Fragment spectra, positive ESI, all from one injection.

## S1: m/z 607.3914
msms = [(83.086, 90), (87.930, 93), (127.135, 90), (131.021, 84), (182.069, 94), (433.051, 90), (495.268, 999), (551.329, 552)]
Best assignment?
Losses from the precursor: C4H8 to 551.329. By mass alone: 83.086 C6H11+. Formula: undetermined. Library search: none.

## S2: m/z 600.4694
msms = [(76.976, 88), (89.060, 999, "C4H9O2+"), (125.108, 101), (133.086, 855, "C6H13O3+"), (177.112, 323, "C8H17O4+"), (414.243, 105), (415.255, 403, "C18H39O10+ (loss of C12H27N)"), (459.268, 110), (476.985, 107)]
Identity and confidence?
Likely Polidocanol, CCCCCCCCCCCCOCCOCCOCCOCCOCCOCCOCCOCCOCCO or a close isomer (C30H62O10, [M+NH4]+). Likely class: Organooxygen compounds. Estimated probability 0.71.
Ranked candidates for C30H62O10 [M+NH4]+: Polidocanol, CCCCCCCCCCCCOCCOCCOCCOCCOCCOCCOCCOCCOCCO (71%) | other (29%)

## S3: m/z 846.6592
msms = [(184.073, 999, "C5H15NO4P+")]
Which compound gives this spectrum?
Likely the lipid PS O-41:1 (C47H92NO9P, [M+H]+). Estimated probability 0.80.

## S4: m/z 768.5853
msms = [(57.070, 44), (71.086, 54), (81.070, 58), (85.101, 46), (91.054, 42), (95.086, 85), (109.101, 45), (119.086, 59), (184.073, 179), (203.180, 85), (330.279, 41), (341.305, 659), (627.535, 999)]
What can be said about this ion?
By mass alone: 119.086 C9H11+, 95.086 C7H11+, 81.070 C6H9+, 71.086 C5H11+. Formula: undetermined. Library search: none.

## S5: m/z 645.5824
msms = [(57.058, 135), (69.954, 153), (89.060, 284), (95.085, 287, "C7H11+"), (133.086, 210), (187.076, 154, "C12H11O2+"), (295.147, 156), (645.579, 999, "C42H77O4+ precursor")]
Which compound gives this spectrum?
Tentative composition C42H77O4+. Estimated probability 0.61.

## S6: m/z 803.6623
msms = [(59.061, 49, "C2H7N2+"), (184.073, 999, "C5H15NO4P+"), (604.538, 60)]
Which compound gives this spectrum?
Tentative composition C45H92N2O7P+. Estimated probability 0.72.

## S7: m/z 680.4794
msms = [(88.112, 101), (232.993, 112), (318.104, 106), (341.234, 101), (378.899, 103), (495.264, 485, "C30H40O4P+ (loss of C12H27N)"), (551.329, 999, "C34H48O4P+ (loss of C8H19N)"), (607.390, 855, "C38H56O4P+ (loss of C4H11N)"), (663.453, 411, "C42H64O4P+ (loss of NH3)"), (678.864, 148)]
Annotation?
[M+NH4]+ of C42H63O4P; best candidate, uncertain: Tris(2,4-di-tert-butylphenyl)phosphate, CC(C)(C)c1ccc(OP(=O)(Oc2ccc(C(C)(C)C)cc2C(C)(C)C)Oc2ccc(C(C)(C)C)cc2C(C)(C)C)c(C(C)(C)C)c1. Likely class: Organic phosphoric acids and derivatives. Estimated probability 0.69.
Ranked candidates for C42H63O4P [M+NH4]+: Tris(2,4-di-tert-butylphenyl)phosphate, CC(C)(C)c1ccc(OP(=O)(Oc2ccc(C(C)(C)C)cc2C(C)(C)C)Oc2ccc(C(C)(C)C)cc2C(C)(C)C)c(C(C)(C)C)c1 (69%) | tris(3,5-ditert-butylphenyl) phosphate, CC(C)(C)c1cc(OP(=O)(Oc2cc(C(C)(C)C)cc(C(C)(C)C)c2)Oc2cc(C(C)(C)C)cc(C(C)(C)C)c2)cc(C(C)(C)C)c1 (4%) | other (27%)

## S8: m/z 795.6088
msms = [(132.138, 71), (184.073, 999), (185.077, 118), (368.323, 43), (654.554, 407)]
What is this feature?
Likely the lipid PC O-38:5 (C46H84NO7P, [M+H]+). The selected precursor is its M+1 isotope peak. Estimated probability 0.75.

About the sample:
Source: Homo sapiens
MS platform: Thermo Q Exactive Orbitrap
Study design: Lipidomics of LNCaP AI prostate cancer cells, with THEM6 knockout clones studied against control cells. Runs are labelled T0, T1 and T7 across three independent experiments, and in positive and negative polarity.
Run details: material: LNCaP AI cells; method: positive polarity, reversed-phase C18; strain: LNCaP AI; extract: butanol-methanol (1:1); chromatography: Reversed phase; Acquity CSH C18 (100 x 2.1mm, 1.7um)
Dataset: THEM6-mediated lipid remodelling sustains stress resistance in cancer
